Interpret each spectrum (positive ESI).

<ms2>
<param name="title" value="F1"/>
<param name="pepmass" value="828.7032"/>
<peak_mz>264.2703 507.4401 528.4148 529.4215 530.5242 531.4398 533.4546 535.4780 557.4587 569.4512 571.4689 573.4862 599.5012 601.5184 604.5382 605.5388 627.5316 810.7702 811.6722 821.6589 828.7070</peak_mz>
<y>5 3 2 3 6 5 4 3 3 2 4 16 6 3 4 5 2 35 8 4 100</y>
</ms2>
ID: Ion formula probably C52H94NO6+. RT 585 s.

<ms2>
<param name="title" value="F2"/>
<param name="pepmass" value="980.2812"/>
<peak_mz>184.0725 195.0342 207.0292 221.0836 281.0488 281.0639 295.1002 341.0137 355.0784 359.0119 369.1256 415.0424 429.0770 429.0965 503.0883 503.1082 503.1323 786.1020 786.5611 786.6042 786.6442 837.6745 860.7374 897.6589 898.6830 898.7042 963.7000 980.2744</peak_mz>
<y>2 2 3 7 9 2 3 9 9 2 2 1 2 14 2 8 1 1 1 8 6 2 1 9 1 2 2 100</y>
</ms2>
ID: Reads as siloxane background ion. This scan alone may not settle the call. Confidence 0.93. RT 586 s.

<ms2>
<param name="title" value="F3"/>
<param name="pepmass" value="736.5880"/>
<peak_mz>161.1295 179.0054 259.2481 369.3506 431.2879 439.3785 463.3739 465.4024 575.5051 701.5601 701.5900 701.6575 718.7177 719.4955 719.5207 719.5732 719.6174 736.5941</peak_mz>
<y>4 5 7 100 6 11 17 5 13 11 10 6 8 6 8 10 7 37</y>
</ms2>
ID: Ion formula probably C47H78NO5+. Confidence 0.55. RT 586 s.
Fragment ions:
- m/z 369.3506 C27H45+
- m/z 439.3785 C27H51O4+
- m/z 575.5051 C37H67O4+ (loss of C10H11NO)
- m/z 736.5941 C47H78NO5+ (precursor)

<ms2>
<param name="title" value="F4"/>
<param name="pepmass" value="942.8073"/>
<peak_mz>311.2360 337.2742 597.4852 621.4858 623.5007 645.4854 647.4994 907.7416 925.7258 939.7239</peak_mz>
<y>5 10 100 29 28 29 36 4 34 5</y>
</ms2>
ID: The ion is C57H109NNaO7+. Another ion of the same compound would help confirm this. RT 588 s.

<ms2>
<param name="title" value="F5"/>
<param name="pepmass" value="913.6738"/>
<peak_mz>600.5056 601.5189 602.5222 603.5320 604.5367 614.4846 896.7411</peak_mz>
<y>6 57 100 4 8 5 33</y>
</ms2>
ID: Ion formula probably C57H94KO6+. Another ion of the same compound would help confirm this. Confidence 0.52. RT 590 s.
Fragment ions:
- m/z 601.5189 C39H69O4+
- m/z 602.5222 C41H71K+•
- m/z 603.5320 C39H71O4+

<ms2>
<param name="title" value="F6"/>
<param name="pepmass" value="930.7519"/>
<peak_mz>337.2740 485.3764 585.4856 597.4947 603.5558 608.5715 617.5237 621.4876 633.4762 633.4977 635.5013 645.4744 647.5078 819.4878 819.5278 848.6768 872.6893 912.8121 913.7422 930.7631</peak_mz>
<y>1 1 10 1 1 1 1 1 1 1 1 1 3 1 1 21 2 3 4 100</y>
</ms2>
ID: Ion formula probably C60H100NO6+. Class: Glycerolipids. Confidence 0.84. RT 590 s.
Fragment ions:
- m/z 337.2740 C21H37O3+
- m/z 485.3764 C35H49O+
- m/z 585.4856 C38H65O4+
- m/z 603.5558 C36H75O6+
- m/z 621.4876 C41H65O4+
- m/z 635.5013 C42H67O4+
- m/z 647.5078 C43H67O4+
- m/z 848.6768 C54H90NO6+ (loss of C6H10)
- m/z 930.7631 C60H100NO6+ (precursor)

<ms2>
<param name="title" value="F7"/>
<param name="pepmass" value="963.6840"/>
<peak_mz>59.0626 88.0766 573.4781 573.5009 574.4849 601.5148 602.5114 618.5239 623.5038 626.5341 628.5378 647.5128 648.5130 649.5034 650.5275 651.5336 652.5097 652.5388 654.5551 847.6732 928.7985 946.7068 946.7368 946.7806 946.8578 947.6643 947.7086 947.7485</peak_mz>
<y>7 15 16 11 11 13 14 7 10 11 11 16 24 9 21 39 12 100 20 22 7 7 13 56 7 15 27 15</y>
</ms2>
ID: Ion formula probably C61H96KO6+. RT 591 s.
Fragment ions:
- m/z 573.4781 C39H66K+
- m/z 574.4849 C39H67K+•
- m/z 601.5148 C41H70K+
- m/z 628.5378 C43H73K+•
- m/z 647.5128 C42H72KO2+
- m/z 652.5097 C42H68O5+•
- m/z 847.6732 C57H92KO2+ (loss of C4H4O4)

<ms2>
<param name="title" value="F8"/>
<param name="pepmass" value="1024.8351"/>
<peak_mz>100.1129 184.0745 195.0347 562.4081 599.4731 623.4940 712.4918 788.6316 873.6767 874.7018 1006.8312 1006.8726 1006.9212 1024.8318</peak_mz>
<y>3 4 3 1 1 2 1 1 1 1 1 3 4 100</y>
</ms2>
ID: Losses from the precursor: H2O to 1006.8312. Low-mass fragments fit 100.1129 C6H14N+. Formula: undetermined. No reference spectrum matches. RT 591 s.

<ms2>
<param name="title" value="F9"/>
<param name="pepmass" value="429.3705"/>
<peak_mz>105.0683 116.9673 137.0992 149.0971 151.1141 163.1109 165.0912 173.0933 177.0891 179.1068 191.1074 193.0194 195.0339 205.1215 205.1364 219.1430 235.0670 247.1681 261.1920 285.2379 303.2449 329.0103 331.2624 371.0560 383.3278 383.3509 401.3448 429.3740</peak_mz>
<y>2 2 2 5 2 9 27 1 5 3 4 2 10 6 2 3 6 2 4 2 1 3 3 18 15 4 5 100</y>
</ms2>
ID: Ion C29H49O2+, likely [M+H]+ of C29H48O2; structure open. RT 591 s.

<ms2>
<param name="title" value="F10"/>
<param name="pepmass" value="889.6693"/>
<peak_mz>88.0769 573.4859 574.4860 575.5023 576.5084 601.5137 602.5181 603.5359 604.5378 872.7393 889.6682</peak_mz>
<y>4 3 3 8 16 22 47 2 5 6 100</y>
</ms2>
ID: Ion formula probably C55H94KO6+. RT 595 s.
Fragment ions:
- m/z 573.4859 C37H65O4+
- m/z 575.5023 C37H67O4+
- m/z 576.5084 C37H68O4+•
- m/z 601.5137 C41H70K+
- m/z 602.5181 C41H71K+•
- m/z 603.5359 C39H71O4+
- m/z 604.5378 C41H73K+•
- m/z 889.6682 C55H94KO6+ (precursor)

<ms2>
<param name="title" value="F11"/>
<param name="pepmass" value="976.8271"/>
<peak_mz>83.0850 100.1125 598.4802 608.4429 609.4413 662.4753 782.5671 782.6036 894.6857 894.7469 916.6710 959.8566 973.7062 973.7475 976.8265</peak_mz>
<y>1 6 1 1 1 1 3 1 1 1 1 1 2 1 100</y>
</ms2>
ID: Ion formula probably C63H110NO6+. RT 598 s.

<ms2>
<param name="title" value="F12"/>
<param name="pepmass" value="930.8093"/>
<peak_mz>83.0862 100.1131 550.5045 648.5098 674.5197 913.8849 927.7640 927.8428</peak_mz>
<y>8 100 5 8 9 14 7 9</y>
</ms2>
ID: Low-mass fragments fit 100.1131 C6H14N+, 83.0862 C6H11+. Formula: undetermined. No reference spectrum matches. RT 624 s.

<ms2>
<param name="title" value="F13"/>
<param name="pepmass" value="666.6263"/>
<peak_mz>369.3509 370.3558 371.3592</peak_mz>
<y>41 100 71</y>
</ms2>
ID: Ion formula probably C46H81O2+. What was isolated is the M+1 isotope of that ion. RT 635 s.

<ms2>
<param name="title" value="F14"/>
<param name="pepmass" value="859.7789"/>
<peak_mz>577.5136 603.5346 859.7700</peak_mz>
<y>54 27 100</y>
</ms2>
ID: Ion formula probably C55H103O6+. Another ion of the same compound would help confirm this. RT 640 s.

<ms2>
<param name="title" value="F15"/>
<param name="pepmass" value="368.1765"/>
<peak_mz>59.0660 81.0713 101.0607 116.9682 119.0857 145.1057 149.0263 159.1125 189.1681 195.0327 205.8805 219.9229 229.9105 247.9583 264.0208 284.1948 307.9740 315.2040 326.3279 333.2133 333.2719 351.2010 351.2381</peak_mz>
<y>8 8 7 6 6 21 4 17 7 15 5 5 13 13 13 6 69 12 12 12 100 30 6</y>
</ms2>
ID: Low-mass fragments fit 119.0857 C9H11+, 101.0607 C5H9O2+. Formula: undetermined. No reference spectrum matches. RT 648 s.

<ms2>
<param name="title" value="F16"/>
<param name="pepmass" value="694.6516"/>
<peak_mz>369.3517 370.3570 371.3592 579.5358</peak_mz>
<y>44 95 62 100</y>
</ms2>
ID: The ion is C47H84NO2+. This scan alone may not settle the call. RT 653 s.

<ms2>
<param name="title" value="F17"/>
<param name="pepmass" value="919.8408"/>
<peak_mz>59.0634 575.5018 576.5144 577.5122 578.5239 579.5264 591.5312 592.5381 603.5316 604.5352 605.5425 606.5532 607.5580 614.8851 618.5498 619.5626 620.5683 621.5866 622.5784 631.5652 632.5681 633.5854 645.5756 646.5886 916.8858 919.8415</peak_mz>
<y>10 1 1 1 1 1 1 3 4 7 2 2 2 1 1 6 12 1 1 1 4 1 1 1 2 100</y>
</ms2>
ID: Ion formula probably C57H111N2O6+. Another ion of the same compound would help confirm this. Confidence 0.76. RT 654 s.
Fragment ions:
- m/z 577.5122 C32H69N2O6+
- m/z 605.5425 C34H73N2O6+
- m/z 618.5498 C39H72NO4+
- m/z 622.5784 C39H76NO4+
- m/z 633.5854 C41H77O4+
- m/z 645.5756 C37H77N2O6+
- m/z 919.8415 C57H111N2O6+ (precursor)

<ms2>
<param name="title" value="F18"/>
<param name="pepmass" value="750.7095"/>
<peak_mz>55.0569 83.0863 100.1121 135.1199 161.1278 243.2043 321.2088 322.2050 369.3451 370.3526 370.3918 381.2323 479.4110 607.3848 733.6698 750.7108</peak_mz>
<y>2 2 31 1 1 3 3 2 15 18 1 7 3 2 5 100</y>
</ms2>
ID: Low-mass fragments fit 100.1121 C6H14N+, 83.0863 C6H11+. Formula: undetermined. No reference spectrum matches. RT 664 s.

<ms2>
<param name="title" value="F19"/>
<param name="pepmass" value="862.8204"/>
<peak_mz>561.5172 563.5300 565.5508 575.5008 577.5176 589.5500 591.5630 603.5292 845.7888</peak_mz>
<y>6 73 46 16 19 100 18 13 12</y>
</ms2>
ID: Ion formula probably C55H108NO5+. Another ion of the same compound would help confirm this. RT 664 s.

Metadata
Species: Homo sapiens
Sample: clinical group: bipolar disorder (type I); material: fasted plasma; method: positive mode QTOF
Title: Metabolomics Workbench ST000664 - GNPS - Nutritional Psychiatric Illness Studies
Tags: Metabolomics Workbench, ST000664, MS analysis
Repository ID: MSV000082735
